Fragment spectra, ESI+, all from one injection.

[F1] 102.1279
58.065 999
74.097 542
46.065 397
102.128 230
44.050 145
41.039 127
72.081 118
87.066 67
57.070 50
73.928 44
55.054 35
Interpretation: [M+H]+ of C6H15N, probably Triethylamine, CCN(CC)CC. Likely class: Organonitrogen compounds.
Ranked candidates for C6H15N [M+H]+: Triethylamine, CCN(CC)CC, p=0.80; none of these, p=0.20
Assigned peaks: 102.128 C6H16N+ precursor; 74.097 C4H12N+ loss of C2H4; 72.081 C4H10N+ loss of C2H6; 58.065 C3H8N+ loss of C3H8; 57.070 C4H9+ loss of C2H7N; 46.065 C2H8N+ loss of C4H8; 44.050 C2H6N+ loss of C4H10; 41.039 C3H5+ loss of C3H11N

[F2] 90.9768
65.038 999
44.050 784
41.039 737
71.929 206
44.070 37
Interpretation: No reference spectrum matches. No formula scored well.

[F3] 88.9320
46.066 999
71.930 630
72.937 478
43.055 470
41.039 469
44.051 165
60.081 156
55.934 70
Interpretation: Likely iron adduct ion: FeHO2+.

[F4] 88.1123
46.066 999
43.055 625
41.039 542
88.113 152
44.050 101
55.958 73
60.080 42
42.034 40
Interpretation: C5H14N+; most likely C5H13N as [M+H]+. No structure assigned. Likely class: Organonitrogen compounds.
Ranked candidates for C5H13N [M+H]+: N-ethylpropan-1-amine, CCCNCC, p=0.16; N,N-dimethylpropan-1-amine, CCCN(C)C, p=0.08; N-ethylpropan-2-amine, CCNC(C)C, p=0.04; methanidyl-methyl-propan-2-ylazanium, [CH2-][NH+](C)C(C)C, p=0.03; none of these, p=0.69
Assigned peaks: 88.113 C5H14N+ precursor; 60.080 C3H10N+ loss of C2H4; 46.066 C2H8N+ loss of C3H6; 44.050 C2H6N+ loss of C3H8; 43.055 C3H7+ loss of C2H7N; 41.039 C3H5+ loss of C2H9N

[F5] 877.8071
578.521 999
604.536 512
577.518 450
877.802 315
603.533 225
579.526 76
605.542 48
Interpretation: Best ion formula, uncertain: C55H106NO6+.

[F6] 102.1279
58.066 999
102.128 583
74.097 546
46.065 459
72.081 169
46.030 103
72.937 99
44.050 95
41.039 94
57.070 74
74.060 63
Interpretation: [M+H]+ of C6H15N, probably Triethylamine, CCN(CC)CC. Likely class: Organonitrogen compounds.
Ranked candidates for C6H15N [M+H]+: Triethylamine, CCN(CC)CC, p=0.80; none of these, p=0.20
Assigned peaks: 102.128 C6H16N+ precursor; 74.097 C4H12N+ loss of C2H4; 72.081 C4H10N+ loss of C2H6; 58.066 C3H8N+ loss of C3H8; 57.070 C4H9+ loss of C2H7N; 46.065 C2H8N+ loss of C4H8; 44.050 C2H6N+ loss of C4H10; 41.039 C3H5+ loss of C3H11N

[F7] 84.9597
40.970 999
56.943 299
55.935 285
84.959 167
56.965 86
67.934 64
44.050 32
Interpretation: Reads as inorganic or metal-containing ion.

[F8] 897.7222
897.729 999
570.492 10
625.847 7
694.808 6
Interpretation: Best ion formula, uncertain: C55H102KO6+. This ion alone may not settle the call.

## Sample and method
Organism: Homo sapiens
MS platform: 6545 Q-TOF LC/MS
Dataset: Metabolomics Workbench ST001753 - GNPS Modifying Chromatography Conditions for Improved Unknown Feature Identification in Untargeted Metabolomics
